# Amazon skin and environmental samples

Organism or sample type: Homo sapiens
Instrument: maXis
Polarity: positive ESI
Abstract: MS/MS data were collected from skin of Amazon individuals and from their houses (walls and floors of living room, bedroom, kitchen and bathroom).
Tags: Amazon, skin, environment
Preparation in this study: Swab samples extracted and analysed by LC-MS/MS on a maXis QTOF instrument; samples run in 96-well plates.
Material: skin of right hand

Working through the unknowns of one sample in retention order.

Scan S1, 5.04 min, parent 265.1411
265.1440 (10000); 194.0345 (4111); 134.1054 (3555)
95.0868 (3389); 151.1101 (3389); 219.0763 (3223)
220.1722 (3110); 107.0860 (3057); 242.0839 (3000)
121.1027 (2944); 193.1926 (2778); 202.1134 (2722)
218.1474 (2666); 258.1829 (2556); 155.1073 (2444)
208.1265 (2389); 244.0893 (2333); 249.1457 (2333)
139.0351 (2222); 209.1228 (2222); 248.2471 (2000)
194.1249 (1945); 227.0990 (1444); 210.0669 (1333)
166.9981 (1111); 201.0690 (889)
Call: Low-mass fragments fit 155.1073 C9H15O2+, 107.0860 C8H11+.

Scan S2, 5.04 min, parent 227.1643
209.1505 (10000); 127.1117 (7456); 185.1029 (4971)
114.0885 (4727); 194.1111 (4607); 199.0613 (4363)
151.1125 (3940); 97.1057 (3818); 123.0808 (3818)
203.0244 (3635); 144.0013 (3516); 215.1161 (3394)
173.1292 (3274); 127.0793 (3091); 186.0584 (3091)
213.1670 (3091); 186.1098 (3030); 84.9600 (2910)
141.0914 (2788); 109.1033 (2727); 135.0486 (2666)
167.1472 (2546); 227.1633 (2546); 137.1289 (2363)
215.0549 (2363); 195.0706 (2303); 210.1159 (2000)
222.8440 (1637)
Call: Composition C13H23O3+; not identified further. Some main peaks are unassigned, so the spectrum may be mixed.

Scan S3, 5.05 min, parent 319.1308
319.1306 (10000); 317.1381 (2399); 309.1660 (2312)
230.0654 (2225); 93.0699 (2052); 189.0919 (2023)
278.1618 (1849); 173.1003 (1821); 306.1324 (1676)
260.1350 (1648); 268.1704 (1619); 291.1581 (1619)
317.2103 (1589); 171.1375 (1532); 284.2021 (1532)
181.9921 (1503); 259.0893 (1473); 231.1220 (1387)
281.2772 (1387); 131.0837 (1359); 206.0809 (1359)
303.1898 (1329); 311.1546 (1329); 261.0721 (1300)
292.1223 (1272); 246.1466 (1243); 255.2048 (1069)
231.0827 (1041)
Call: Composition C19H20NaO3+; not identified further. This ion alone may not settle the call. Some main peaks are unassigned, so the spectrum may be mixed.

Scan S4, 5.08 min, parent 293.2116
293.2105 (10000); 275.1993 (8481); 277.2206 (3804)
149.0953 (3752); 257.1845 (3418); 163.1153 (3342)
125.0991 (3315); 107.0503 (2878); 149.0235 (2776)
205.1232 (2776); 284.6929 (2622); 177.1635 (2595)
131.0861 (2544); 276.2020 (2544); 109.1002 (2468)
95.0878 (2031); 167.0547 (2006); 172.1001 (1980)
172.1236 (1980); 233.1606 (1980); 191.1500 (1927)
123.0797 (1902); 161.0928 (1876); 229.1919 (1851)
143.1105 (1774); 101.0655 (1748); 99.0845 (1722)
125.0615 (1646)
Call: Composition C18H29O3+; not identified further. Some main peaks are unassigned, so the spectrum may be mixed.

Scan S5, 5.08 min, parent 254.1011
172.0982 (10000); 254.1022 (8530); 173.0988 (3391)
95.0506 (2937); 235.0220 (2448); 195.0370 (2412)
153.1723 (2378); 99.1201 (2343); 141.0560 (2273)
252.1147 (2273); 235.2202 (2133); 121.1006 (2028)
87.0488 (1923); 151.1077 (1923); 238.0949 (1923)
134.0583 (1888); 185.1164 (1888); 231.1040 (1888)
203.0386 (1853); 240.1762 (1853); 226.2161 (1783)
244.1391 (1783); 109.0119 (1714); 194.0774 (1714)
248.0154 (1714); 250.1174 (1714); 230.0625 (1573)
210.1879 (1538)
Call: Low-mass fragments fit 151.1077 C5H15N2O3+, 121.1006 C9H13+.

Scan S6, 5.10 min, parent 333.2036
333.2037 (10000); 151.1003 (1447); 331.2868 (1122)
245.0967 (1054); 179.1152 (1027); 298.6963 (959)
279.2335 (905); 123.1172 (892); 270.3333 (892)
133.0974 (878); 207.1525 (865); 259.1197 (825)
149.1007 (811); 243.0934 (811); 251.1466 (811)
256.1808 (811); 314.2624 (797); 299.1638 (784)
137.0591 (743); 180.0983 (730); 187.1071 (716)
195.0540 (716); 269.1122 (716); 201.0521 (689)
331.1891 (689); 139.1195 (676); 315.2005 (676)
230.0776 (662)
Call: Tentative composition C18H30NaO4+. This ion alone may not settle the call.

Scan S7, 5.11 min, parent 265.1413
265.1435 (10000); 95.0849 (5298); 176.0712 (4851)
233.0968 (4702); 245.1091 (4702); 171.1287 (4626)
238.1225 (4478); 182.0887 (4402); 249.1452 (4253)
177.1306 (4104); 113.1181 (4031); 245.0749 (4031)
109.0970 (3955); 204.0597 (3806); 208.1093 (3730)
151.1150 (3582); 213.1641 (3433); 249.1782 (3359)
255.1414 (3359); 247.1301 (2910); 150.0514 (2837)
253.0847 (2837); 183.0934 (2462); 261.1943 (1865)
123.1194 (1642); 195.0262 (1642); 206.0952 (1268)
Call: Losses from the precursor: H2O to 247.1301. Low-mass fragments fit 95.0849 C7H11+.

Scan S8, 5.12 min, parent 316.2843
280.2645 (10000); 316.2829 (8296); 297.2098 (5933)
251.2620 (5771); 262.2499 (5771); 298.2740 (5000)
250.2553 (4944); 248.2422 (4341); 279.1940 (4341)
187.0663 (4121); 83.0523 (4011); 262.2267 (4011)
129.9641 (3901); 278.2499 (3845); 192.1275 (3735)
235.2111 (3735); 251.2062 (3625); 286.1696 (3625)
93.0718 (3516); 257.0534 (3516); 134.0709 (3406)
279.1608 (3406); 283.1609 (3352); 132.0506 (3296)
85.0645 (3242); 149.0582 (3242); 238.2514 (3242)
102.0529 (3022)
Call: Tentative composition C18H38NO3+. Some main peaks are unassigned, so the spectrum may be mixed.

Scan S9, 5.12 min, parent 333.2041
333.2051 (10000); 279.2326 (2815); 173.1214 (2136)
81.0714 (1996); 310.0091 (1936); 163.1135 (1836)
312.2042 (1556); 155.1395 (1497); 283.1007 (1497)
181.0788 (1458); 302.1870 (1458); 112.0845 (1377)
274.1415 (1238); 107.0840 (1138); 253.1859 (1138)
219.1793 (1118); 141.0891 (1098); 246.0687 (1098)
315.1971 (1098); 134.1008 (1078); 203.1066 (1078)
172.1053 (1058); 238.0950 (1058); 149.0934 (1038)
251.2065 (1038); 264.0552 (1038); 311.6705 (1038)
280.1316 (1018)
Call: Tentative composition C20H29O4+. This scan alone may not settle the call. Some main peaks are unassigned, so the spectrum may be mixed.

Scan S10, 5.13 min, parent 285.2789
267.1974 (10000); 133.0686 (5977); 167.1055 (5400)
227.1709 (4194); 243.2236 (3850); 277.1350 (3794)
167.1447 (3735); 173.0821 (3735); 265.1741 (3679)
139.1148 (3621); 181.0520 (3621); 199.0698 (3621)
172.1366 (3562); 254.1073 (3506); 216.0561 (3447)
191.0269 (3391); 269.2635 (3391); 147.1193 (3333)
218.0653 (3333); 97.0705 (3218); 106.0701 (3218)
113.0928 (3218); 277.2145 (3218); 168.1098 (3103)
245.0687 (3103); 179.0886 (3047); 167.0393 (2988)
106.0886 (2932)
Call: Tentative composition C18H37O2+. Some main peaks are unassigned, so the spectrum may be mixed.

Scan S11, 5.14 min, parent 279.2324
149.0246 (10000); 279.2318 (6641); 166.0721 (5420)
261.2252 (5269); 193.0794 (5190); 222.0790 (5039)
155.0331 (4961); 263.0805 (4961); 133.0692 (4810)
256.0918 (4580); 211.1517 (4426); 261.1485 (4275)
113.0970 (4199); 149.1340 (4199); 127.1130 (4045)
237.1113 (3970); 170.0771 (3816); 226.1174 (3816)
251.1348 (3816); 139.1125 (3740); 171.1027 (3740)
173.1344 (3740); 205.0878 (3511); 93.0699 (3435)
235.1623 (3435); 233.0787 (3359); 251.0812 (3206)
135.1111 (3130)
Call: Tentative composition C18H31O2+. Some main peaks are unassigned, so the spectrum may be mixed.

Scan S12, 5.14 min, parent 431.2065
133.0656 (10000) [C9H9O+]; 297.1335 (4294) [C15H21O6+]; 134.0690 (1232)
298.1333 (971); 279.1226 (643) [C15H19O5+]; 105.0719 (570)
111.0471 (527); 151.0760 (469) [C9H11O2+]
Call: Tentative composition C24H31O7+. This scan alone may not settle the call. Confidence 0.73.

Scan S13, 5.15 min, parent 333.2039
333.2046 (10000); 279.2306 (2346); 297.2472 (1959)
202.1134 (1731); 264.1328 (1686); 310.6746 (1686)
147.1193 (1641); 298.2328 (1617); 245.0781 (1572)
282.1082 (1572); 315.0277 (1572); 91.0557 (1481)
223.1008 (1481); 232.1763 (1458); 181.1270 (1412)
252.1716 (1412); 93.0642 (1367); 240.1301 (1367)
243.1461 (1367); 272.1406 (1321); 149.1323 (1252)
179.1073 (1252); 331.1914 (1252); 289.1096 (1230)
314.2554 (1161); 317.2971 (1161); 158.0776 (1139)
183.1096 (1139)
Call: Tentative composition C20H29O4+. This scan alone may not settle the call. Some main peaks are unassigned, so the spectrum may be mixed.

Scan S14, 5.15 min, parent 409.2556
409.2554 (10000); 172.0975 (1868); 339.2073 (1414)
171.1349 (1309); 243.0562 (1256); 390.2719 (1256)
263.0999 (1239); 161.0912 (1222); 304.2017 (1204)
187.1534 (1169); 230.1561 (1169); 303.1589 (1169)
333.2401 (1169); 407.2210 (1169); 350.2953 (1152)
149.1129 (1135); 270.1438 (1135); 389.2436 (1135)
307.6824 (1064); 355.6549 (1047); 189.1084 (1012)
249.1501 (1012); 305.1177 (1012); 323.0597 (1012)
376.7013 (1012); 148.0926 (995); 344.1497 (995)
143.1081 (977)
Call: Tentative composition C21H38NaO6+. This ion alone may not settle the call. Some main peaks are unassigned, so the spectrum may be mixed.

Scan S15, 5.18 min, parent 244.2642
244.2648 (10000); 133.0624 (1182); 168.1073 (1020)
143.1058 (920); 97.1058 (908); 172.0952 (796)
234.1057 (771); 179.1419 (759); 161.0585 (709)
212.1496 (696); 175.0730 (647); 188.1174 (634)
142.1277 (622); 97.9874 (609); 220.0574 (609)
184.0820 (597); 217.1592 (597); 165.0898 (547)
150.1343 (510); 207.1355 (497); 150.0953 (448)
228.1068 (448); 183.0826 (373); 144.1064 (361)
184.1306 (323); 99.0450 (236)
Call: Tentative composition C15H34NO+.
